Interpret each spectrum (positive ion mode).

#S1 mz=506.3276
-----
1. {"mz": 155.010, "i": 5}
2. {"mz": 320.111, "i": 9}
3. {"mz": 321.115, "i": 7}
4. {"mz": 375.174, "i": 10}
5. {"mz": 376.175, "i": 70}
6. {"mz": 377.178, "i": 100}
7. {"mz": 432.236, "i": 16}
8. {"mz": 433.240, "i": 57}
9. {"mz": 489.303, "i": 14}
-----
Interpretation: Ion formula probably C29H47NO4P+. The selected precursor is its M+2 isotope peak. Retention time: 16.0 min.

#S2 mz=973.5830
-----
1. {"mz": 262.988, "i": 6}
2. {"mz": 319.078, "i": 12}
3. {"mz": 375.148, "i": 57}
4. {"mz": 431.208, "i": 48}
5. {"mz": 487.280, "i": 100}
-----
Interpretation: Ion formula probably C58H87O8P2+. A better scan would help confirm this. Retention time: 16.0 min.

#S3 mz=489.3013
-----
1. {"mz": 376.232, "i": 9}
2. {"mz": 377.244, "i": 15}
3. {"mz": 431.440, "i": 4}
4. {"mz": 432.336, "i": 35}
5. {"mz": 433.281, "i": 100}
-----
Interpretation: Ion formula probably C29H44O4P+. The selected precursor is its M+2 isotope peak. Retention time: 16.1 min.

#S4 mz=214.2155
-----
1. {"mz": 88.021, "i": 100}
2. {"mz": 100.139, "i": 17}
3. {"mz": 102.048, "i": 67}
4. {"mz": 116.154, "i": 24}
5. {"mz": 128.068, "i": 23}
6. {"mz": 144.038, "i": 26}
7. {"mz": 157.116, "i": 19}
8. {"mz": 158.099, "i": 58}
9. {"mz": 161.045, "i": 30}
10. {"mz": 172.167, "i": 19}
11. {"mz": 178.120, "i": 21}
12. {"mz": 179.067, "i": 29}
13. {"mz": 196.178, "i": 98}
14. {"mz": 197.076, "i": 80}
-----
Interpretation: Ion formula probably C13H28NO+. Some main peaks are unassigned, so the spectrum may be mixed. Retention time: 16.1 min.

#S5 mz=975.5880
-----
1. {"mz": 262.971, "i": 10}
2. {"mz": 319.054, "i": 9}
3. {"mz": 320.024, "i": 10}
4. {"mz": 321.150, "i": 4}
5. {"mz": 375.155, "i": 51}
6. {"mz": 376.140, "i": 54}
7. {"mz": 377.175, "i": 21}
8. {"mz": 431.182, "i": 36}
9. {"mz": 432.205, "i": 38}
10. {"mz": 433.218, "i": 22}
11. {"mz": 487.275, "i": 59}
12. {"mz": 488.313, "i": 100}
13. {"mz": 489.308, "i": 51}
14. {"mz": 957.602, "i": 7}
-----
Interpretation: Ion formula probably C58H87O8P2+. The selected precursor is its M+2 isotope peak. Estimated probability 0.57. Retention time: 16.2 min.

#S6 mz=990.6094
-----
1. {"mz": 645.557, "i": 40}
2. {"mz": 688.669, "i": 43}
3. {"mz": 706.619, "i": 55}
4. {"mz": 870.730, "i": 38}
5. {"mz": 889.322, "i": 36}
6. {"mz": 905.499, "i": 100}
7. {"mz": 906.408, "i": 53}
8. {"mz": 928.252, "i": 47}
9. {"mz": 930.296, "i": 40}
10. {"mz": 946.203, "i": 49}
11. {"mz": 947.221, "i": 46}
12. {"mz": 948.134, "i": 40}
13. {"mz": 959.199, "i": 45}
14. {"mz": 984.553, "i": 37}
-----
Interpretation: Ion formula probably C58H90NO8P2+. This ion alone may not settle the call. Some main peaks are unassigned, so the spectrum may be mixed. Retention time: 16.3 min.

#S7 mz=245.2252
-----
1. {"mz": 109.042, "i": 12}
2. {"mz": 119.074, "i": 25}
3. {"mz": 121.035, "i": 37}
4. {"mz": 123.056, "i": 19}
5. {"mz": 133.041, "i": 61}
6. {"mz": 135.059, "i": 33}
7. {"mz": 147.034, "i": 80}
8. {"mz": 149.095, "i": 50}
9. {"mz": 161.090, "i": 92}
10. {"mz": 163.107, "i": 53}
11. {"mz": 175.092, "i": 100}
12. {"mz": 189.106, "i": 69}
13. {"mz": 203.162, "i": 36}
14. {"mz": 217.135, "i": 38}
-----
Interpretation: Ion formula C18H29+; adduct and structure open. A better scan would help confirm this. Some main peaks are unassigned, so the spectrum may be mixed. Retention time: 16.4 min.

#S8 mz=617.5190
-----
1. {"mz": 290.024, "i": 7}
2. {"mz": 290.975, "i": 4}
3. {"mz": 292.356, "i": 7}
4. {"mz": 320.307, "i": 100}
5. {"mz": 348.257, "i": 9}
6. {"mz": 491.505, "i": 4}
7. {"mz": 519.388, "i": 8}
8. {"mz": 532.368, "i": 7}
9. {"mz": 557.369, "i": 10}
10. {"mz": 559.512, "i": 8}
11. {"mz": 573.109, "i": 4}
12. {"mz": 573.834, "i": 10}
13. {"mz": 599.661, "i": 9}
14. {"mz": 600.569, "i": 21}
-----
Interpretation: Ion formula probably C36H70N2NaO4+. This ion alone may not settle the call. Estimated probability 0.84. Retention time: 16.5 min.

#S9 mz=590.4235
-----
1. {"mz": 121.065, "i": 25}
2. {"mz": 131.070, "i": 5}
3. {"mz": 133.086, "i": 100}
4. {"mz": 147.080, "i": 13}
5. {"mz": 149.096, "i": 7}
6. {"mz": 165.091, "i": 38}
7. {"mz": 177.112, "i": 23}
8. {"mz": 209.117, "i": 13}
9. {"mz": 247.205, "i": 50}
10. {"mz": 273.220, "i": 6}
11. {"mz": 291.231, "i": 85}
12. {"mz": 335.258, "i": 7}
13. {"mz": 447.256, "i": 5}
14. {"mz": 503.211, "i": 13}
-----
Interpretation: [M+NH4]+ of C31H56O9; a weak lead is CCCCCCCCCc1ccc(OCCOCCOCCOCCOCCOCCOCCOCCO)cc1 or something close to it. Estimated probability 0.52. Retention time: 16.5 min.
Peak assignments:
  m/z 447.256 C22H39O9+
  m/z 291.231 C19H31O2+
  m/z 273.220 C19H29O+
  m/z 247.205 C17H27O+
  m/z 209.117 C12H17O3+
  m/z 165.091 C10H13O2+
  m/z 149.096 C10H13O+
  m/z 147.080 C10H11O+
  m/z 131.070 C6H11O3+
  m/z 121.065 C8H9O+
Possible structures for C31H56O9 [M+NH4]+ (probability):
  CCCCCCCCCc1ccc(OCCOCCOCCOCCOCCOCCOCCOCCO)cc1, p=0.32
  CCCCCCC(C)(C)c1ccc(OCCOCCOCCOCCOCCOCCOCCOCCO)cc1, p=0.06
  CCC(C)CCC(CC)c1ccc(OCCOCCOCCOCCOCCOCCOCCOCCO)cc1, p=0.04
  CCCCC(CCCC)c1ccc(OCCOCCOCCOCCOCCOCCOCCOCCO)cc1, p=0.04
  CCCCCC(C)(CC)c1ccc(OCCOCCOCCOCCOCCOCCOCCOCCO)cc1, p=0.03
  not listed, p=0.51

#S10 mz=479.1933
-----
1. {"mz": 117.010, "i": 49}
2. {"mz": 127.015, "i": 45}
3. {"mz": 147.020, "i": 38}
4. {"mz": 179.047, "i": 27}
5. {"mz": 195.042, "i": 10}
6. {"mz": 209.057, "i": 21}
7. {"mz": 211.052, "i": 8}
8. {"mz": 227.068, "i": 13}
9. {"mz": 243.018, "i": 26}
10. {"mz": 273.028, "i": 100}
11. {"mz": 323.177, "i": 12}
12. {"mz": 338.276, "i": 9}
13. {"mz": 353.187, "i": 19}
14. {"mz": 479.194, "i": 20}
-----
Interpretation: Likely formula C21H36O8P2 ([M+H]+, ion C21H37O8P2+). Estimated probability 0.81. Retention time: 16.5 min.
Peak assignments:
  m/z 479.194 C21H37O8P2+ precursor
  m/z 353.187 C19H30O4P+
  m/z 323.177 C18H28O3P+
  m/z 273.028 C7H15O7P2+
  m/z 243.018 C6H13O6P2+
  m/z 211.052 C10H12O3P+
  m/z 209.057 C7H14O5P+
  m/z 195.042 C6H12O5P+
  m/z 179.047 C6H12O4P+
  m/z 147.020 C5H8O3P+
  m/z 127.015 C2H8O4P+
Possible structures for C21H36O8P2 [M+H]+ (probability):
  COP(=O)(OC)OCC1(CO)COP(Oc2ccc(C(C)(C)C)cc2C(C)(C)C)OC1 (in silico), p=0.13
  not listed, p=0.87

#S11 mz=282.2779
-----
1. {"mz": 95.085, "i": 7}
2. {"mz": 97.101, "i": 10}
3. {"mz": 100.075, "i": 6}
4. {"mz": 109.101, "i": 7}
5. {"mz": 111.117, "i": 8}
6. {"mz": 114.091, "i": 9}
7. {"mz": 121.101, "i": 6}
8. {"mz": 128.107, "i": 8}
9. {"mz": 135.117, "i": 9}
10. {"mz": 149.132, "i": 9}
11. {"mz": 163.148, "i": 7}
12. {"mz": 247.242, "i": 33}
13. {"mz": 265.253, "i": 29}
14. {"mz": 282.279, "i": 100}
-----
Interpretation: Tentatively the lipid FA 18:1 amide (C18H35NO, [M+H]+). Estimated probability 0.61. Retention time: 16.6 min.
Peak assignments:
  m/z 282.279 C18H36NO+ precursor
  m/z 265.253 C18H33O+ loss of NH3
  m/z 247.242 C18H31+ loss of H2O + NH3
  m/z 149.132 C11H17+
  m/z 135.117 C10H15+
  m/z 128.107 C7H14NO+
  m/z 121.101 C9H13+
  m/z 114.091 C6H12NO+
  m/z 111.117 C8H15+
  m/z 109.101 C8H13+
  m/z 100.075 C5H10NO+
  m/z 97.101 C7H13+
  m/z 95.085 C7H11+

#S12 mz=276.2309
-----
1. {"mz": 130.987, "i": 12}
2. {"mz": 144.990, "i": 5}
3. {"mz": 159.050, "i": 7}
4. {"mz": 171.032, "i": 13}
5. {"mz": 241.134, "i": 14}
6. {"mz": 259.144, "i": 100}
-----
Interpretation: Ion formula C18H30NO+; adduct and structure open. A better scan would help confirm this. Some main peaks are unassigned, so the spectrum may be mixed. Retention time: 16.6 min.

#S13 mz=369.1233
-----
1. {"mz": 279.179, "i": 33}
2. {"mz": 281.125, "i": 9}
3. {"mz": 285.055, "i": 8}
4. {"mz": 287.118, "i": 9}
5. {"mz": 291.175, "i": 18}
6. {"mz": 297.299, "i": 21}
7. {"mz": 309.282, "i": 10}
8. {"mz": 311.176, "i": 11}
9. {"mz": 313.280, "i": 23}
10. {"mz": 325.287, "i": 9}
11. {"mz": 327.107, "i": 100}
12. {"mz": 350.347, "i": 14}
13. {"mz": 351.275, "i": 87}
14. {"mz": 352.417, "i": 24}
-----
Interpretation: Ion formula probably C21H22O4P+. A better scan would help confirm this. Retention time: 16.6 min.

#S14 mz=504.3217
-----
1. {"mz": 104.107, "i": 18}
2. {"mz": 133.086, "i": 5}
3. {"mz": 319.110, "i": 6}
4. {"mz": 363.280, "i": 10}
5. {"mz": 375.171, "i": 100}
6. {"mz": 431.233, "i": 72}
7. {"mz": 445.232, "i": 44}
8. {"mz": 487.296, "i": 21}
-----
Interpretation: Ion formula probably C29H47NO4P+. Estimated probability 0.59. Retention time: 16.6 min.
Peak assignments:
  m/z 487.296 C29H44O4P+ loss of NH3
  m/z 431.233 C25H36O4P+ loss of C4H11N
  m/z 375.171 C21H28O4P+
  m/z 319.110 C17H20O4P+
Possible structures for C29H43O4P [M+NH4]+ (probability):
  CC(C)(C)c1cc2c(c(C(C)(C)C)c1)OP(=O)(O)Oc1c(cc(C(C)(C)C)cc1C(C)(C)C)C2, p=0.47
  not listed, p=0.53

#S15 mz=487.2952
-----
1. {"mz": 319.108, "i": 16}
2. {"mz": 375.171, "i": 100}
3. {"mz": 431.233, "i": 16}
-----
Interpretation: [M+H]+ of C29H43O4P; best candidate, uncertain: CC(C)(C)c1cc2c(c(C(C)(C)C)c1)OP(=O)(O)Oc1c(cc(C(C)(C)C)cc1C(C)(C)C)C2. Class: Organic phosphoric acids and derivatives. Estimated probability 0.53. Retention time: 16.7 min.
Peak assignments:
  m/z 431.233 C25H36O4P+ loss of C4H8
  m/z 375.171 C21H28O4P+
  m/z 319.108 C17H20O4P+
Possible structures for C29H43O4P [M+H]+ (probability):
  CC(C)(C)c1cc2c(c(C(C)(C)C)c1)OP(=O)(O)Oc1c(cc(C(C)(C)C)cc1C(C)(C)C)C2, p=0.53
  CC(C)(C)c1ccc2c(C(C)(C)C)c1Cc1c(C(C)(C)C)ccc(c1C(C)(C)C)OP(=O)(O)O2, p=0.04
  COP1(=O)Oc2c(cc(C(C)(C)C)cc2C(C)(C)C)-c2cc(C(C)(C)C)cc(C(C)(C)C)c2O1, p=0.04
  CC(C)(C)c1cc2c(c(C(C)(C)C)c1)Cc1c(cc(C(C)(C)C)cc1C(C)(C)C)OP(=O)(O)O2, p=0.04
  not listed, p=0.35

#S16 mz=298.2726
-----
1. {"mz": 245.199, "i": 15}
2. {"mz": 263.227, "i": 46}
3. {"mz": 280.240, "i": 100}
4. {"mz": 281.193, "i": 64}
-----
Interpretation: Ion formula probably C18H36NO2+. A better scan would help confirm this. Retention time: 16.7 min.

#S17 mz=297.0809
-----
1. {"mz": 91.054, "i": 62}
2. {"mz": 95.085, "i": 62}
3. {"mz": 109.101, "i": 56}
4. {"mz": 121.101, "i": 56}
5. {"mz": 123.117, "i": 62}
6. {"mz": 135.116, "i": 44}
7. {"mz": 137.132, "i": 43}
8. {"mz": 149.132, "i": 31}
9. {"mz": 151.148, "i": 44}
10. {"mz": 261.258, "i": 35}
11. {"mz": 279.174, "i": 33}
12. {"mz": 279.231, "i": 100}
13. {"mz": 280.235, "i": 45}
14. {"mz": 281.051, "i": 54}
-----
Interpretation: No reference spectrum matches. No formula scored well. Fragments with one fitting formula: 123.117 C9H15+, 95.085 C7H11+, 91.054 C7H7+. Retention time: 16.8 min.

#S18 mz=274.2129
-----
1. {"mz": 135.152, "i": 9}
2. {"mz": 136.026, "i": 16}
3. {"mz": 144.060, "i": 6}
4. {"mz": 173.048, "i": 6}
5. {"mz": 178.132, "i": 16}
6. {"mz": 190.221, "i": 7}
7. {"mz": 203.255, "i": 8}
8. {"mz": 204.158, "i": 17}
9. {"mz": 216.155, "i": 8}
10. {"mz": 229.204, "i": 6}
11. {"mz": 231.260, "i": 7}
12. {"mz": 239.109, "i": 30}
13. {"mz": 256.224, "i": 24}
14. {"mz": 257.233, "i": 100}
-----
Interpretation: Ion formula C16H29NNaO+; adduct and structure open. This ion alone may not settle the call. Some main peaks are unassigned, so the spectrum may be mixed. Retention time: 16.9 min.

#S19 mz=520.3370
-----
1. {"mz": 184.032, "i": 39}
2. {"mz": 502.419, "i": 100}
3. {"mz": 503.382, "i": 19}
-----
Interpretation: Ion formula C26H51NO7P+; adduct and structure open. A better scan would help confirm this. Some main peaks are unassigned, so the spectrum may be mixed. Retention time: 16.9 min.

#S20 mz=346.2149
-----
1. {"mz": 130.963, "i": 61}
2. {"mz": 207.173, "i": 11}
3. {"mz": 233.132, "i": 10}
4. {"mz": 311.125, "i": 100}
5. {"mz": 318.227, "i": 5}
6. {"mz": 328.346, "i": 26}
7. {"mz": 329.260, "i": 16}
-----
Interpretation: Ion formula probably C24H28NO+. A better scan would help confirm this. Some main peaks are unassigned, so the spectrum may be mixed. Retention time: 17.0 min.

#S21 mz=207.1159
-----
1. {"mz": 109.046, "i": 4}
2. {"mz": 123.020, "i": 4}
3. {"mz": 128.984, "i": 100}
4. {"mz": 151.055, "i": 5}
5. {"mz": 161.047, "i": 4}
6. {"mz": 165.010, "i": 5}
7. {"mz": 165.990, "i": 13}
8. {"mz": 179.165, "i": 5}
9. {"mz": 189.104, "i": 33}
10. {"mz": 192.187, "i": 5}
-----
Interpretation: Ion formula C16H15+; adduct and structure open. A better scan would help confirm this. Some main peaks are unassigned, so the spectrum may be mixed. Retention time: 17.0 min.

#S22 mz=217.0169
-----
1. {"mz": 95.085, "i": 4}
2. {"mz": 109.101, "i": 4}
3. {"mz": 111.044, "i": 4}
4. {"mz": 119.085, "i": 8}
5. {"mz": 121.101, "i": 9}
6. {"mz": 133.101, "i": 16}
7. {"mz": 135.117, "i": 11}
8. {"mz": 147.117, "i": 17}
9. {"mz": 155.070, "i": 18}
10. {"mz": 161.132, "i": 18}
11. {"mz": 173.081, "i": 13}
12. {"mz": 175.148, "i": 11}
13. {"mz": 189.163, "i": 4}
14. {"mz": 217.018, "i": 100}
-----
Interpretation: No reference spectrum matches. No formula scored well. Retention time: 17.1 min.

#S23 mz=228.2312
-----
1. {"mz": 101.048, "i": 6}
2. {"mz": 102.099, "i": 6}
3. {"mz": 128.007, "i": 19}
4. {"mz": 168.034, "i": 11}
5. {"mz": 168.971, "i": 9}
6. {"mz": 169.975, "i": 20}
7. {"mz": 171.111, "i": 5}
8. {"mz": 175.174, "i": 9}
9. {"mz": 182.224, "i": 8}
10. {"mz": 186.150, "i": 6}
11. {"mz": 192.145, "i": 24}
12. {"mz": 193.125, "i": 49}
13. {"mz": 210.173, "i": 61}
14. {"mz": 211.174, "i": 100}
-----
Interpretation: Ion formula probably C14H30NO+. A better scan would help confirm this. Some main peaks are unassigned, so the spectrum may be mixed. Retention time: 17.1 min.

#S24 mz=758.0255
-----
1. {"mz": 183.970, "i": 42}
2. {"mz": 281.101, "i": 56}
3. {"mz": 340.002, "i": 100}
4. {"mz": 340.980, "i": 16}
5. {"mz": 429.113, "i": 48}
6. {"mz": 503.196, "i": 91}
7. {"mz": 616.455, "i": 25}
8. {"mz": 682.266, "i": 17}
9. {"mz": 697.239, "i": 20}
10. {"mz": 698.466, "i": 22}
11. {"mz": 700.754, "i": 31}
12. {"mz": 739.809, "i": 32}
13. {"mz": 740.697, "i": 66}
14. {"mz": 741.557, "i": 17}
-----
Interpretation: Reads as siloxane background ion. A better scan would help confirm this. Estimated probability 0.93. Retention time: 17.2 min.

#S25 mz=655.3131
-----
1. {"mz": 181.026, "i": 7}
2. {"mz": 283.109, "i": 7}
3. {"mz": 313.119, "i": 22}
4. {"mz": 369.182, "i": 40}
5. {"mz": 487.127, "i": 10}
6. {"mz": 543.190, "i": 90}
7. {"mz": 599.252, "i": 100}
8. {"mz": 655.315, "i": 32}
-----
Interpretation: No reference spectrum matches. Formula candidates: C40H44N2NaO5+, score 0.18. Mass differences fit C4H8 to 599.252. Retention time: 17.3 min.

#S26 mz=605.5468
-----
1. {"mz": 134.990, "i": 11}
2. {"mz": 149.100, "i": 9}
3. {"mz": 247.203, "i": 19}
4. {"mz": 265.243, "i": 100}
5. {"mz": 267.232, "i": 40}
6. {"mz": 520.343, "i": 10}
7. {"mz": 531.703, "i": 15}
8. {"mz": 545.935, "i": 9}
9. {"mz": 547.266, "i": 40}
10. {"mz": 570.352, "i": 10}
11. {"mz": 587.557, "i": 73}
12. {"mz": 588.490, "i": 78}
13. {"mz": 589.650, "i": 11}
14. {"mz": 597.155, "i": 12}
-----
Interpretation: Ion formula C39H73O4+; adduct and structure open. A better scan would help confirm this. Retention time: 17.3 min.

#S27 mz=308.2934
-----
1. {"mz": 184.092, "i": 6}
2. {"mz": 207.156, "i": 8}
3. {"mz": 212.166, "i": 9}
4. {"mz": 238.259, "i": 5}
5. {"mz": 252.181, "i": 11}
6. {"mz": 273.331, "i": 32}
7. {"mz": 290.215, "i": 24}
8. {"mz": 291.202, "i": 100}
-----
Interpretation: Ion formula C20H38NO+; adduct and structure open. A better scan would help confirm this. Some main peaks are unassigned, so the spectrum may be mixed. Retention time: 17.4 min.

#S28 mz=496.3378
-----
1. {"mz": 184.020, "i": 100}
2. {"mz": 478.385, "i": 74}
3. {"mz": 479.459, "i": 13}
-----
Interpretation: Ion formula probably C24H51NO7P+. A better scan would help confirm this. Some main peaks are unassigned, so the spectrum may be mixed. Retention time: 17.6 min.

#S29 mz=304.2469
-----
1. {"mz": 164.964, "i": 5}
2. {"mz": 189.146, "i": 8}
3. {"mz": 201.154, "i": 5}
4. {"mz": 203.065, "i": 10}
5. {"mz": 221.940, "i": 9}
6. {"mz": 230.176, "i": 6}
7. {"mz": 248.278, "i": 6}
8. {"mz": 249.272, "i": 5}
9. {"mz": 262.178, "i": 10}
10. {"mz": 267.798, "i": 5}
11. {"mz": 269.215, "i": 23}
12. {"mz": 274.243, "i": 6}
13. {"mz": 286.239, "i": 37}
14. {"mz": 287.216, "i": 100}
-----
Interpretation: Ion formula probably C16H34NO4+. A better scan would help confirm this. Some main peaks are unassigned, so the spectrum may be mixed. Retention time: 17.6 min.

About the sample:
Species: Homo sapiens
Mass spectrometer: LTQ Orbitrap Velos
This injection: method: lipidomics, positive mode; material: Calu-3 2B4 cells; treatment: mock infection; time: 3 hours
Title: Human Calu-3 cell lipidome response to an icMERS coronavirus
